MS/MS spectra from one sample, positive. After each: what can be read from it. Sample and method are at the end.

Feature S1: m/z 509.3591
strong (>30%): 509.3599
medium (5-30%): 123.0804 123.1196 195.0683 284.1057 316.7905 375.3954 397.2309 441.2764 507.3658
Best ion formula, uncertain: C31H50NaO4+. This ion alone may not settle the call. tR 9.1 min.

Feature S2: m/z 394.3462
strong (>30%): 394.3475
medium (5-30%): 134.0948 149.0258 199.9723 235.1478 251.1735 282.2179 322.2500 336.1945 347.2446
Likely DODPA, CC(C)(C)CC(C)(C)c1ccc(Nc2ccc(C(C)(C)CC(C)(C)C)cc2)cc1 (C28H43N, [M+H]+). tR 9.1 min.

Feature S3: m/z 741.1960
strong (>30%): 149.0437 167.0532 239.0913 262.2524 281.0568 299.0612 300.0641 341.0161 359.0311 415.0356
Reads as siloxane background ion. This scan alone may not settle the call. Estimated probability 0.93. tR 9.1 min.

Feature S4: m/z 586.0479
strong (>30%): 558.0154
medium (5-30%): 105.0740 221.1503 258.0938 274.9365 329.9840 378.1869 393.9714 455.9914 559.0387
Losses from the precursor: HCN to 559.0387, C2H4 to 558.0154. Formula: undetermined. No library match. tR 9.1 min.

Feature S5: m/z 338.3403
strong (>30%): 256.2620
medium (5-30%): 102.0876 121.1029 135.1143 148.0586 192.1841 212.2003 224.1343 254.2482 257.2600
Best ion formula, uncertain: C22H44NO+. Estimated probability 0.81. tR 9.2 min.
Candidates for C22H43NO [M+H]+, with the chance of each: 14% N-cyclohexylhexadecanamide, CCCCCCCCCCCCCCCC(=O)NC1CCCCC1; 86% something else
Peak formulas, by exact mass: 212.2003 C13H26NO+; 254.2482 C16H32NO+; 256.2620 C16H34NO+

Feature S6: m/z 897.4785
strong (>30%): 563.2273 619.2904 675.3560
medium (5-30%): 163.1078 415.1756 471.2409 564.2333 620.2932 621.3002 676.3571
Best ion formula, uncertain: C53H69O12+. Estimated probability 0.57. tR 9.2 min.
Candidates for C53H68O12 [M+H]+, with the chance of each: 14% CC(C)(C)c1cc(CCC(=O)OCC(COC(=O)CCc2ccc(O)cc2)(COC(=O)CCc2ccc(O)cc2)COC(=O)CCc2cc(C(C)(C)C)c(O)c(C(C)(C)C)c2)ccc1O (in silico); 86% something else
Peak formulas, by exact mass: 415.1756 C23H27O7+; 471.2409 C20H39O12+; 563.2273 C32H35O9+; 619.2904 C36H43O9+; 621.3002 C36H45O9+; 675.3560 C40H51O9+

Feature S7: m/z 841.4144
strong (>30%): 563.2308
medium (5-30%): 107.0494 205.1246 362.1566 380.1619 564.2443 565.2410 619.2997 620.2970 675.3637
[M+H]+ of C49H60O12; best candidate, uncertain: CC(C)(C)c1cc(CCC(=O)OCC(COC(=O)CCc2ccc(O)cc2)(COC(=O)CCc2ccc(O)cc2)COC(=O)CCc2ccc(O)cc2)cc(C(C)(C)C)c1O. Likely class: Carboxylic acids and derivatives. This scan alone may not settle the call. Estimated probability 0.59. tR 9.2 min.
Candidates for C49H60O12 [M+H]+, with the chance of each: 59% CC(C)(C)c1cc(CCC(=O)OCC(COC(=O)CCc2ccc(O)cc2)(COC(=O)CCc2ccc(O)cc2)COC(=O)CCc2ccc(O)cc2)cc(C(C)(C)C)c1O; 41% something else
Peak formulas, by exact mass: 107.0494 C7H7O+; 563.2308 C32H35O9+; 565.2410 C32H37O9+; 619.2997 C40H43O6+; 675.3637 C44H51O6+

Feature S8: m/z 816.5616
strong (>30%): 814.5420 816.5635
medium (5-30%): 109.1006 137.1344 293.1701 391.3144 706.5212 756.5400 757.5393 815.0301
Losses from the precursor: C2H4O2 to 756.5400. Low-mass fragments fit 109.1006 C8H13+. Formula: undetermined. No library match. tR 9.2 min.

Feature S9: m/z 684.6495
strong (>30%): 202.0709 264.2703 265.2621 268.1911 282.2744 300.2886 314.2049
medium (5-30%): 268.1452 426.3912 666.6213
Composition C42H86NO5+; not identified further. Some main peaks are unassigned, so the spectrum may be mixed. tR 9.4 min.

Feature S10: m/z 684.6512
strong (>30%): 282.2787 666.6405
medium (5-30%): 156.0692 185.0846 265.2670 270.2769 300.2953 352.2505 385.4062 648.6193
Probably Cer 42:0;O4, C42H85NO5, as [M+H]+. Estimated probability 0.75. tR 9.4 min.
Peak formulas, by exact mass: 270.2769 C17H36NO+; 282.2787 C18H36NO+; 385.4062 C25H53O2+; 666.6405 C42H84NO4+

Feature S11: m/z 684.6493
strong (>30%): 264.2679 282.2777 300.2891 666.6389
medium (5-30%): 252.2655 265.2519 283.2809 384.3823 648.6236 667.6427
A weak lead: Cer 42:0;O4, C42H85NO5, [M+H]+. Estimated probability 0.52. tR 9.4 min.
Peak formulas, by exact mass: 264.2679 C18H34N+; 265.2519 C18H33O+; 282.2777 C18H36NO+; 300.2891 C18H38NO2+; 384.3823 C24H50NO2+; 648.6236 C42H82NO3+; 666.6389 C42H84NO4+

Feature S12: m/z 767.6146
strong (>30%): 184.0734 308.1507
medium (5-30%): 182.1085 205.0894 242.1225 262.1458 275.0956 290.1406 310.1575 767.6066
Formula: undetermined. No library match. tR 9.4 min.

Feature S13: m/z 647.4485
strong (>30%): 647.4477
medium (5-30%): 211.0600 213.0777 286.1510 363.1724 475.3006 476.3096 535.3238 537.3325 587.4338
Likely formula C36H64O8 ([M+Na]+, ion C36H64NaO8+). This scan alone may not settle the call. Estimated probability 0.79. tR 9.5 min.
Peak formulas, by exact mass: 211.0600 C10H11O5+; 475.3006 C26H44NaO6+; 535.3238 C28H48NaO8+; 587.4338 C36H59O6+; 647.4477 C36H64NaO8+ precursor

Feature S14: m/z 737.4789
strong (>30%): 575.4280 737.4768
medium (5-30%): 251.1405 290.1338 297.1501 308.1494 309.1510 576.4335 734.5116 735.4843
Losses from the precursor: C6H10O5 to 575.4280. Formula: undetermined. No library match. tR 9.5 min.

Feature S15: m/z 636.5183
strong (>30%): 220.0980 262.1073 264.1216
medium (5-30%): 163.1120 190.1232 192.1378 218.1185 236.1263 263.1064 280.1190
Formula candidates: C38H70NO6+, score 0.64. If right, neutral C38H66O6, [M+NH4]+. Under C38H70NO6+: fragment formulas: 280.1190 C14H18NO5+, 264.1216 C14H18NO4+, 262.1073 C14H16NO4+, 236.1263 C13H18NO3+, 220.0980 C12H14NO3+, 218.1185 C13H16NO2+, 192.1378 C12H18NO+, 190.1232 C12H16NO+, 163.1120 C11H15O+. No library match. tR 9.5 min.

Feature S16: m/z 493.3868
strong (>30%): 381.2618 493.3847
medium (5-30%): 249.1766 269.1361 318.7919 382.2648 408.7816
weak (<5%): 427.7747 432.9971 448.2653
Likely formula C28H54O5 ([M+Na]+, ion C28H54NaO5+). This scan alone may not settle the call. Estimated probability 0.78. tR 9.5 min.
Candidates for C28H54O5 [M+Na]+, with the chance of each: 17% 2-ethylhexyl 6-[6-(2-ethylhexoxy)-6-oxohexoxy]hexanoate, CCCCC(CC)COC(=O)CCCCCOCCCCCC(=O)OCC(CC)CCCC; 83% something else
Peak formulas, by exact mass: 381.2618 C20H38NaO5+; 493.3847 C28H54NaO5+ precursor

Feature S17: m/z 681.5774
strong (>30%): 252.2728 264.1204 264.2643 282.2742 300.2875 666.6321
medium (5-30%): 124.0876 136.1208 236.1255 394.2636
Best ion formula, uncertain: C40H77N2O6+. Some main peaks are unassigned, so the spectrum may be mixed. tR 9.6 min.

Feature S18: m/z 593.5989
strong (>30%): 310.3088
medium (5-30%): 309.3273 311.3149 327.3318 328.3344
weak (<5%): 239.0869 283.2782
[M+H]+ of C38H76N2O2; probably CCCCCCCCCCCCCCCCCC(=O)NCCNC(=O)CCCCCCCCCCCCCCCCC or a near isomer. Likely class: Fatty Acyls. Estimated probability 0.73. tR 9.6 min.
Candidates for C38H76N2O2 [M+H]+, with the chance of each: 73% CCCCCCCCCCCCCCCCCC(=O)NCCNC(=O)CCCCCCCCCCCCCCCCC; 27% something else
Peak formulas, by exact mass: 309.3273 C20H41N2+; 310.3088 C20H40NO+

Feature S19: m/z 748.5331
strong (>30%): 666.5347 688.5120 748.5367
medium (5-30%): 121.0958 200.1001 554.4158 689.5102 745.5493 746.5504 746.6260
Losses from the precursor: C2H4O2 to 688.5120. Low-mass fragments fit 121.0958 C4H13N2O2+. Formula: undetermined. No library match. tR 9.6 min.

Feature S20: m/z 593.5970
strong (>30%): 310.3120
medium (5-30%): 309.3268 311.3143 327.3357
[M+H]+ of C38H76N2O2; probably CCCCCCCCCCCCCCCCCC(=O)NCCNC(=O)CCCCCCCCCCCCCCCCC or a near isomer. Likely class: Fatty Acyls. Estimated probability 0.73. tR 9.6 min.
Candidates for C38H76N2O2 [M+H]+, with the chance of each: 73% CCCCCCCCCCCCCCCCCC(=O)NCCNC(=O)CCCCCCCCCCCCCCCCC; 27% something else
Peak formulas, by exact mass: 309.3268 C20H41N2+; 310.3120 C20H40NO+; 327.3357 C20H43N2O+

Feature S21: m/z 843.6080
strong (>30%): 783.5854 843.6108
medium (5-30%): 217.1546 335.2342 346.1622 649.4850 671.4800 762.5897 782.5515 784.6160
Losses from the precursor: C2H4O2 to 783.5854. Formula: undetermined. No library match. tR 9.6 min.

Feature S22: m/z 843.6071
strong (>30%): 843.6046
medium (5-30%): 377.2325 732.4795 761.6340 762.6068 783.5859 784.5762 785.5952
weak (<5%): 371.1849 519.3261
Losses from the precursor: C2H4O2 to 783.5859. Formula: undetermined. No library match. tR 9.6 min.

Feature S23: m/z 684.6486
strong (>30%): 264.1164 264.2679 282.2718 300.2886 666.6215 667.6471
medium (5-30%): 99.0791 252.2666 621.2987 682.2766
Best ion formula, uncertain: C42H86NO5+. tR 9.6 min.

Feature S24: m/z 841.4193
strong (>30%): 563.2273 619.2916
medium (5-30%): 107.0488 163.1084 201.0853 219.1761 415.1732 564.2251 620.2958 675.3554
[M+H]+ of C49H60O12; best candidate, uncertain: CC(C)(C)c1cc(CCC(=O)OCC(COC(=O)CCc2ccc(O)cc2)(COC(=O)CCc2ccc(O)cc2)COC(=O)CCc2ccc(O)cc2)cc(C(C)(C)C)c1O. Likely class: Carboxylic acids and derivatives. Estimated probability 0.61. tR 9.8 min.
Candidates for C49H60O12 [M+H]+, with the chance of each: 61% CC(C)(C)c1cc(CCC(=O)OCC(COC(=O)CCc2ccc(O)cc2)(COC(=O)CCc2ccc(O)cc2)COC(=O)CCc2ccc(O)cc2)cc(C(C)(C)C)c1O; 39% something else
Peak formulas, by exact mass: 107.0488 C7H7O+; 415.1732 C23H27O7+; 563.2273 C32H35O9+; 619.2916 C36H43O9+; 675.3554 C40H51O9+

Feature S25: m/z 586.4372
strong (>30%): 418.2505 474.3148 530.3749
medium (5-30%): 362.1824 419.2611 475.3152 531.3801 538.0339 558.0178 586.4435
Likely formula C36H60NO3P ([M+H]+, ion C36H61NO3P+). Likely class: Benzene and substituted derivatives. Estimated probability 0.78. tR 9.8 min.
Candidates for C36H60NO3P [M+H]+, with the chance of each: 11% CCCCN(CCCC)P(=O)(Oc1ccc(C(C)(C)C)cc1C(C)(C)C)Oc1ccc(C(C)(C)C)cc1C(C)(C)C (in silico); 3% CC(C)(C)c1cc(C(C)(C)C)c(OP(N)(=O)Oc2c(C(C)(C)C)cc(C(C)(C)C)cc2C(C)(C)C)c(C(C)(C)C)c1 (in silico); 86% something else
Peak formulas, by exact mass: 418.2505 C24H37NO3P+; 474.3148 C28H45NO3P+; 530.3749 C32H53NO3P+; 586.4435 C36H61NO3P+ precursor

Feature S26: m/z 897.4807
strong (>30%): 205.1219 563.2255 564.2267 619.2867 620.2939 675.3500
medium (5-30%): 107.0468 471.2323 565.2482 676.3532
Best ion formula, uncertain: C53H69O12+. Estimated probability 0.57. tR 9.8 min.
Candidates for C53H68O12 [M+H]+, with the chance of each: 14% CC(C)(C)c1cc(CCC(=O)OCC(COC(=O)CCc2ccc(O)cc2)(COC(=O)CCc2ccc(O)cc2)COC(=O)CCc2cc(C(C)(C)C)c(O)c(C(C)(C)C)c2)ccc1O (in silico); 86% something else
Peak formulas, by exact mass: 205.1219 C13H17O2+; 471.2323 C34H31O2+; 563.2255 C32H35O9+; 619.2867 C36H43O9+; 675.3500 C40H51O9+

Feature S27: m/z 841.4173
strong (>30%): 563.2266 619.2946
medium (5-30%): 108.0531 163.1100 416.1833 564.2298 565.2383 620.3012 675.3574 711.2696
[M+H]+ of C49H60O12; best candidate, uncertain: CC(C)(C)c1cc(CCC(=O)OCC(COC(=O)CCc2ccc(O)cc2)(COC(=O)CCc2ccc(O)cc2)COC(=O)CCc2ccc(O)cc2)cc(C(C)(C)C)c1O. Likely class: Carboxylic acids and derivatives. Estimated probability 0.60. tR 9.8 min.
Candidates for C49H60O12 [M+H]+, with the chance of each: 60% CC(C)(C)c1cc(CCC(=O)OCC(COC(=O)CCc2ccc(O)cc2)(COC(=O)CCc2ccc(O)cc2)COC(=O)CCc2ccc(O)cc2)cc(C(C)(C)C)c1O; 40% something else
Peak formulas, by exact mass: 163.1100 C11H15O+; 563.2266 C32H35O9+; 565.2383 C32H37O9+

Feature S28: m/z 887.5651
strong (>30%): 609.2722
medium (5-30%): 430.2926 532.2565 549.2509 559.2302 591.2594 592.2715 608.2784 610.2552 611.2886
Best ion formula, uncertain: C55H75N4O6+. Likely class: Tetrapyrroles and derivatives. Estimated probability 0.78. tR 9.8 min.
Candidates for C55H74N4O6 [M+H]+, with the chance of each: 14% Bacteriochlorophyll B, CC=C1c2cc3[nH]c4c(c3C)C(=O)C(C(=O)OC)c4c3nc(cc4[nH]c(cc(n2)C1C)c(C(C)=O)c4C)C(C)C3CCC(=O)OCC=C(C)CCCC(C)CCCC(C)CCCC(C)C; 6% C=Cc1c(C)c2cc3nc(c4c5[nH]c(cc6nc(cc1[nH]2)C(CO)=C6CC)c(C)c5C(O)=C4C(=O)OC)C(CCC(=O)OCC=C(C)CCCC(C)CCCC(C)CCCC(C)C)C3C; 5% C=Cc1c(=CO)c2cc3nc(c4c5nc(cc6[nH]c(cc1[nH]2)c(C)c6CC)=C(C)C5=C(O)C4C(=O)OC)C(CCC(=O)OCC=C(C)CCCC(C)CCCC(C)CCCC(C)C)C3C; 75% something else
Peak formulas, by exact mass: 532.2565 C34H34N3O3+; 549.2509 C33H33N4O4+; 559.2302 C34H31N4O4+; 591.2594 C35H35N4O5+; 592.2715 C37H38NO6+; 608.2784 C36H38N3O6+; 609.2722 C35H37N4O6+; 611.2886 C35H39N4O6+

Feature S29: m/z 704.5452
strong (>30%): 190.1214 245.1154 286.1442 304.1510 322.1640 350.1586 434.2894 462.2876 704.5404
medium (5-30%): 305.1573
Formula candidates: C42H74NO7+, score 0.70. If right, neutral C42H73NO7, [M+H]+. Under C42H74NO7+: peaks explained: 462.2876 C26H40NO6+, 434.2894 C25H40NO5+, 350.1586 C18H24NO6+, 322.1640 C17H24NO5+, 286.1442 C17H20NO3+, 245.1154 C15H17O3+, 190.1214 C12H16NO+. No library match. tR 10.2 min.

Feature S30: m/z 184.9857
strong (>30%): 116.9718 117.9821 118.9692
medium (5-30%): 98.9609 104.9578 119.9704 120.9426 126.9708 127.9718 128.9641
Reads as inorganic or metal-containing ion. Estimated probability 0.80. tR 10.3 min.

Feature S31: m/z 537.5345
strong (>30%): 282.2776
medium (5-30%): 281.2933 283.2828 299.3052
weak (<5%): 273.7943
[M+H]+ of C34H68N2O2; a weak lead is N-[2-(hexadecanoylamino)ethyl]hexadecanamide, CCCCCCCCCCCCCCCC(=O)NCCNC(=O)CCCCCCCCCCCCCCC or something close to it. Likely class: Fatty Acyls. Estimated probability 0.59. tR 10.4 min.
Candidates for C34H68N2O2 [M+H]+, with the chance of each: 59% N-[2-(hexadecanoylamino)ethyl]hexadecanamide, CCCCCCCCCCCCCCCC(=O)NCCNC(=O)CCCCCCCCCCCCCCC; 41% something else
Peak formulas, by exact mass: 281.2933 C18H37N2+; 282.2776 C18H36NO+; 299.3052 C18H39N2O+

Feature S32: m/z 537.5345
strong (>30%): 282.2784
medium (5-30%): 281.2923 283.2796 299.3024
[M+H]+ of C34H68N2O2; a weak lead is N-[2-(hexadecanoylamino)ethyl]hexadecanamide, CCCCCCCCCCCCCCCC(=O)NCCNC(=O)CCCCCCCCCCCCCCC or something close to it. This scan alone may not settle the call. Estimated probability 0.59. tR 10.4 min.
Candidates for C34H68N2O2 [M+H]+, with the chance of each: 59% N-[2-(hexadecanoylamino)ethyl]hexadecanamide, CCCCCCCCCCCCCCCC(=O)NCCNC(=O)CCCCCCCCCCCCCCC; 41% something else
Peak formulas, by exact mass: 281.2923 C18H37N2+; 282.2784 C18H36NO+; 299.3024 C18H39N2O+

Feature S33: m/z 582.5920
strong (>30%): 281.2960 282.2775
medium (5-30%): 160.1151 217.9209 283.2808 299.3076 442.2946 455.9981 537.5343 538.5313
[M+NH4]+ of C36H72N2O2; a weak lead is N-[2-(hexadecanoylamino)ethyl]octadecanamide, CCCCCCCCCCCCCCCCCC(=O)NCCNC(=O)CCCCCCCCCCCCCCC or something close to it. This scan alone may not settle the call. Estimated probability 0.67. tR 10.5 min.
Candidates for C36H72N2O2 [M+NH4]+, with the chance of each: 67% N-[2-(hexadecanoylamino)ethyl]octadecanamide, CCCCCCCCCCCCCCCCCC(=O)NCCNC(=O)CCCCCCCCCCCCCCC; 33% something else
Peak formulas, by exact mass: 281.2960 C18H37N2+; 282.2775 C18H36NO+; 299.3076 C18H39N2O+; 537.5343 C34H69N2O2+; 538.5313 C33H68N3O2+

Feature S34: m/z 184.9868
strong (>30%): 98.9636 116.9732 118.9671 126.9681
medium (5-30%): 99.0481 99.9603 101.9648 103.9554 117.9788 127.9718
Reads as inorganic or metal-containing ion. Estimated probability 0.80. tR 10.7 min.

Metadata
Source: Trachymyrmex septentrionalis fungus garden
MS platform: maXis
Study design: Fungus gardens of the ant Trachymyrmex septentrionalis were extracted and profiled by LC-MS/MS for metabolomics. Samples are numbered fungus garden extracts with no explicit treatment groups, alongside methanol blanks and standard mixes.
Extract: DCM:MeOH 2:1
Material: fungus garden
Method: C18 UHPLC, maXis Q-TOF ESI
Data set: 20180213 NSF FGA metadata MassIVE
